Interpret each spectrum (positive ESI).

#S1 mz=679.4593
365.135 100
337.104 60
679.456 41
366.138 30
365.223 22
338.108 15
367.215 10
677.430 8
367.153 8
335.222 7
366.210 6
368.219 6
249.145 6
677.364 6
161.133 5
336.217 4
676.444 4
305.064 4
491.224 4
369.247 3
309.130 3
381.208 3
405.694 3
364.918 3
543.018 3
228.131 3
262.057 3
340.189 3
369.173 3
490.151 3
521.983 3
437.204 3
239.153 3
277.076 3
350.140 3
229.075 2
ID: Best ion formula, uncertain: C33H68NaO12+. This ion alone may not settle the call. RT 5.2 min.

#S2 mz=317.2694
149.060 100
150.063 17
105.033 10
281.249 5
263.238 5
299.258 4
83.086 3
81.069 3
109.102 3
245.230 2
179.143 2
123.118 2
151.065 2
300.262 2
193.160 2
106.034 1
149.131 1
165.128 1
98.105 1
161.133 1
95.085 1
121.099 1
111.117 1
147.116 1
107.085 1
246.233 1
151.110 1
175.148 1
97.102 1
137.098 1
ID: C18H37O4+; most likely C18H36O4 as [M+H]+. No structure assigned. RT 5.4 min.

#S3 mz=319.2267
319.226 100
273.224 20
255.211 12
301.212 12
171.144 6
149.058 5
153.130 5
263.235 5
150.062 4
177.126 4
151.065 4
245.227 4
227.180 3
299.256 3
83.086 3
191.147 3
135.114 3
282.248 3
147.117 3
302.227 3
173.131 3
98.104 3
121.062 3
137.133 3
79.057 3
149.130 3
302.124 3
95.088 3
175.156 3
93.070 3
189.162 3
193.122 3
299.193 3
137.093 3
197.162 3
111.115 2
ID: C20H31O3+; most likely C20H30O3 as [M+H]+. No structure assigned. RT 5.2 min.

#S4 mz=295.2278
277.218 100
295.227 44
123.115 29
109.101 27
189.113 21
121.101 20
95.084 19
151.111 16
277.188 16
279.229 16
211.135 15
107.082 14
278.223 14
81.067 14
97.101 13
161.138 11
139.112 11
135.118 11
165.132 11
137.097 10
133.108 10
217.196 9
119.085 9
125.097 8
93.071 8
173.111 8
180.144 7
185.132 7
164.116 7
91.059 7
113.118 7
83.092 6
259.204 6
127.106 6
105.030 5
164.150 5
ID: The ion is C18H31O3+. RT 5.1 min.

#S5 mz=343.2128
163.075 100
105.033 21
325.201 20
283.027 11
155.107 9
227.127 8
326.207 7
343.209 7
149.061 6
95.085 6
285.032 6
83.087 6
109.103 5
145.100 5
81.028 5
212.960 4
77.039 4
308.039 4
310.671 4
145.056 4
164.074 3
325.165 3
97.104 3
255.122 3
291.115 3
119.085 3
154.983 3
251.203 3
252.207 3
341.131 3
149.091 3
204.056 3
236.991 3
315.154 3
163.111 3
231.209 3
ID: C18H31O6+; most likely C18H30O6 as [M+H]+. No structure assigned. A better scan would help confirm this. Confidence 0.72. RT 5.2 min.
Annotated peaks: 95.085 = C7H11+; 105.033 = C7H5O+; 149.061 = C9H9O2+; 155.107 = C9H15O2+; 163.075 = C10H11O2+; 325.201 = C18H29O5+ (H2O lost); 343.209 = precursor
Ranked candidates for C18H30O6 [M+H]+: 31% COC1COC(=O)CCCC(C)C(OC)COC(=O)CC=CC1C; 69% something else

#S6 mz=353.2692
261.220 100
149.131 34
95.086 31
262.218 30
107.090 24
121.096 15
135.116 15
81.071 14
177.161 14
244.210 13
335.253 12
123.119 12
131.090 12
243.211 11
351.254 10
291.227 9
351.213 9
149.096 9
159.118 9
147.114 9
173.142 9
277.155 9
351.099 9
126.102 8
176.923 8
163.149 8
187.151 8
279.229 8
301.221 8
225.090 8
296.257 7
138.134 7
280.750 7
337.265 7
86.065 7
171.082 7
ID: By mass alone: 149.096 C10H13O+, 126.102 C6H12N3+, 95.086 C7H11+. RT 5.4 min.

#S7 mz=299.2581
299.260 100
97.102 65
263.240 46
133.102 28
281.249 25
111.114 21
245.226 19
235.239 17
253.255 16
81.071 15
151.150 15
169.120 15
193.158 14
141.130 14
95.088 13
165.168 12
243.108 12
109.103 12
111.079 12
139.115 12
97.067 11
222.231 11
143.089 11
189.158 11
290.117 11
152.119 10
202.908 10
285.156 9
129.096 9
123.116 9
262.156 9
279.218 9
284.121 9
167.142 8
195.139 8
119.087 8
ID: The ion is C18H35O3+. RT 5.3 min.

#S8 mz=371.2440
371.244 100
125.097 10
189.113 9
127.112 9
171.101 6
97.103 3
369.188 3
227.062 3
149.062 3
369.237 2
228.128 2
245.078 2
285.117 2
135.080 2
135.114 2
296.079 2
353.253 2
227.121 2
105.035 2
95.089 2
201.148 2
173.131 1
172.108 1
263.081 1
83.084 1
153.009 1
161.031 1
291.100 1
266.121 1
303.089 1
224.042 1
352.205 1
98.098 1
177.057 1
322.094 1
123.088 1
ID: Best ion formula, uncertain: C20H35O6+. A better scan would help confirm this. RT 5.4 min.

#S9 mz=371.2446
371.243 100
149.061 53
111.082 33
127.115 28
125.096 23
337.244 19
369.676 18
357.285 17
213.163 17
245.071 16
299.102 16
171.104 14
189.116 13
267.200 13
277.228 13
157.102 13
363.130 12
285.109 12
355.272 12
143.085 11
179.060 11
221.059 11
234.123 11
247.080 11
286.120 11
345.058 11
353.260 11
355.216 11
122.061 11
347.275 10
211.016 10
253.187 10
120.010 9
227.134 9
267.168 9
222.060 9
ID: Best ion formula, uncertain: C20H35O6+. A better scan would help confirm this. Some main peaks are unassigned, so the spectrum may be mixed. RT 5.3 min.

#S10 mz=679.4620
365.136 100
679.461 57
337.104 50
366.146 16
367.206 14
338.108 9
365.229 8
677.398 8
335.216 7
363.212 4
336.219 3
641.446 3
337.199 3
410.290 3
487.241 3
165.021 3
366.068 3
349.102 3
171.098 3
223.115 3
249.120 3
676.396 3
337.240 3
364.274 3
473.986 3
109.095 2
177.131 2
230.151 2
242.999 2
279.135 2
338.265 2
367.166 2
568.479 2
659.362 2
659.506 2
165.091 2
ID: Best ion formula, uncertain: C33H68NaO12+. This ion alone may not settle the call. RT 5.2 min.

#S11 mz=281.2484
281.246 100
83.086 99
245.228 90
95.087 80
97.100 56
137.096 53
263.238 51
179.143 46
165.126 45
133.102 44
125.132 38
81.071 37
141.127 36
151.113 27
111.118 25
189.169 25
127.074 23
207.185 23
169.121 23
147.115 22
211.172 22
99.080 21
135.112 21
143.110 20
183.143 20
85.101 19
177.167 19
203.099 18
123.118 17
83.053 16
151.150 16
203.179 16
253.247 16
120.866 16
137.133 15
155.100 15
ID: Losses from the precursor: H2O to 263.238, 2 H2O to 245.228. By mass alone: 141.127 C9H17O+, 137.096 C9H13O+, 125.132 C9H17+, 85.101 C6H13+, 83.086 C6H11+. RT 5.4 min.

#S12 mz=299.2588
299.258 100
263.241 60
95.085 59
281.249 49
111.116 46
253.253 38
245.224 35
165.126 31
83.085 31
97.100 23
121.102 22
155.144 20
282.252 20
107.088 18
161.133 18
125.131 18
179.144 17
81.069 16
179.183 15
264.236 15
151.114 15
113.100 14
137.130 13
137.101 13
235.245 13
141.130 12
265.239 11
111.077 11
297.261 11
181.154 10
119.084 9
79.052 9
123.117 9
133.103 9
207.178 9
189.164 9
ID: The ion is C18H35O3+. RT 5.3 min.

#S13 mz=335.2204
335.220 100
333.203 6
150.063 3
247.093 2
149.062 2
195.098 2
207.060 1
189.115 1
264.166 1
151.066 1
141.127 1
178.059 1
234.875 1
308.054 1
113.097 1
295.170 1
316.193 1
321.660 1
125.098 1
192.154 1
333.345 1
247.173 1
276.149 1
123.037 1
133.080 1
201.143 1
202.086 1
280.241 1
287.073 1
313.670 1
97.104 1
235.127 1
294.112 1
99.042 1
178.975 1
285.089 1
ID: Best ion formula, uncertain: C18H32NaO4+. A better scan would help confirm this. RT 5.2 min.

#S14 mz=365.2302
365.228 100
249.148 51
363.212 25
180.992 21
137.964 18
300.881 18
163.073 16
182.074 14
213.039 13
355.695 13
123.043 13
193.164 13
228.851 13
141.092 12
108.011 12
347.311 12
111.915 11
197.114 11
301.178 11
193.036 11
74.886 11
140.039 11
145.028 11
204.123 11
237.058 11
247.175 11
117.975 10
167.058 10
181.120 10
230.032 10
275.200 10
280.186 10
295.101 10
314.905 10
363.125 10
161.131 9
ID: Best ion formula, uncertain: C19H34NaO5+. This ion alone may not settle the call. RT 5.2 min.

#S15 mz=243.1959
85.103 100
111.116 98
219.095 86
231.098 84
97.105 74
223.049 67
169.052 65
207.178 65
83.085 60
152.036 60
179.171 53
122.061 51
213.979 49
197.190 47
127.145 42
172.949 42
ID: Best ion formula, uncertain: C14H27O3+. A better scan would help confirm this. RT 5.2 min.

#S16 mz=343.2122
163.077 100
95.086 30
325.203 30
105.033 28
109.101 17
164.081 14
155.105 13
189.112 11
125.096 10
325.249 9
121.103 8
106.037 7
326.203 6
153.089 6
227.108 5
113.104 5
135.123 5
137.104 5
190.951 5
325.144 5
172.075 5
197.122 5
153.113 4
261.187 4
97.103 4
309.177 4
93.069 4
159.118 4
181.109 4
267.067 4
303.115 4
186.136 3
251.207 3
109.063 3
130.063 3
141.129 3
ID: Best ion formula, uncertain: C18H31O6+. RT 5.2 min.

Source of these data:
Organism or sample type: Homo sapiens
Acquired on: maXis
Study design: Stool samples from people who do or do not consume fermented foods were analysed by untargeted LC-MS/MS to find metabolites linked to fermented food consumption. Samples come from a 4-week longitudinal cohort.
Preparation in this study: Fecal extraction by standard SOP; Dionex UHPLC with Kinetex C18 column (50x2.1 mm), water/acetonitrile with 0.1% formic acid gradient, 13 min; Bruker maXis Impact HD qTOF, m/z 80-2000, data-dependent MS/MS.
Material: feces
Title: Danone fermentation study
Keywords: fecal, fermentation, fermented foods
